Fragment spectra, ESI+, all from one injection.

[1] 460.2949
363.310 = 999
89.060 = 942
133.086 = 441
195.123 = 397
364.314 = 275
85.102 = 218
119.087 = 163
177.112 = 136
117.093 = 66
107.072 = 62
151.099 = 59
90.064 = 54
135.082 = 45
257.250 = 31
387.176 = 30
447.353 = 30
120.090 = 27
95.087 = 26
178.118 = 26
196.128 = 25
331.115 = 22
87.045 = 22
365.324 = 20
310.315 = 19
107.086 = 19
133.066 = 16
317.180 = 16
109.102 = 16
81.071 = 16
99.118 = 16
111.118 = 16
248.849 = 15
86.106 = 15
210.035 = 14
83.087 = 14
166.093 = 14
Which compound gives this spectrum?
[M+NH4]+ of C20H42O8S; probably CCCCCCCCCCCCOCCOCCOCCOCCOS(=O)(=O)O or a near isomer. Class: Organic sulfuric acids and derivatives. Estimated probability 0.74. tR 322 s.
Peak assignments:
363.310: C20H43O5+
195.123: C8H19O5+
177.112: C8H17O4+
135.082: C9H11O+
133.086: C6H13O3+
119.087: C9H11+
117.093: C6H13O2+
107.072: C4H11O3+
89.060: C4H9O2+
85.102: C6H13+
Candidates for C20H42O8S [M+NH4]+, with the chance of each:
CCCCCCCCCCCCOCCOCCOCCOCCOS(=O)(=O)O: 74%
other: 26%

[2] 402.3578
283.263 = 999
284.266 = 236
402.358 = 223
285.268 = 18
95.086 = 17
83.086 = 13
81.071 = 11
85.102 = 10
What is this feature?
[M]+ of C23H48NO4; probably 2-hexadecanoyloxyethyl-bis(2-hydroxyethyl)-methylazanium, CCCCCCCCCCCCCCCC(=O)OCC[N+](C)(CCO)CCO or a near isomer. Estimated probability 0.70. tR 322 s.
Peak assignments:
402.358: C23H48NO4+ (precursor)
283.263: C18H35O2+
Candidates, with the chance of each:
2-hexadecanoyloxyethyl-bis(2-hydroxyethyl)-methylazanium, CCCCCCCCCCCCCCCC(=O)OCC[N+](C)(CCO)CCO as [M]+: 70%
2-[2-[2-(methylamino)ethoxy]ethoxy]ethyl hexadecanoate, CCCCCCCCCCCCCCCC(=O)OCCOCCOCCNC as [M+H]+: 3%
other: 27%

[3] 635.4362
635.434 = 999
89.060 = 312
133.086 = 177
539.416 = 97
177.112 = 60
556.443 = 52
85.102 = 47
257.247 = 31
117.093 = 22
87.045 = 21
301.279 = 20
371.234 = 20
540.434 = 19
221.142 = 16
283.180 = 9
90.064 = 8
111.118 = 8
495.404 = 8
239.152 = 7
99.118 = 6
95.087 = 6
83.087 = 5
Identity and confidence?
Tentatively CCCCCCCCCCCOCCOCCOCCOCCOCCOCCOCCOCCOCCOCCO or a related isomer (C31H64O11, [M+Na]+). This ion alone may not settle the call. Estimated probability 0.55. tR 323 s.
Peak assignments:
635.434: C31H64NaO11+ (precursor)
539.416: C28H59O9+
257.247: C16H33O2+
177.112: C8H17O4+
133.086: C6H13O3+
117.093: C6H13O2+
89.060: C4H9O2+
87.045: C4H7O2+
85.102: C6H13+

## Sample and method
MS platform: Q-Exactive
Run type: blank
Method: Q-Exactive LC-MS/MS
Project: 3D-Maize I
Tags: Maize, Metabolomics, LC-MS/MS
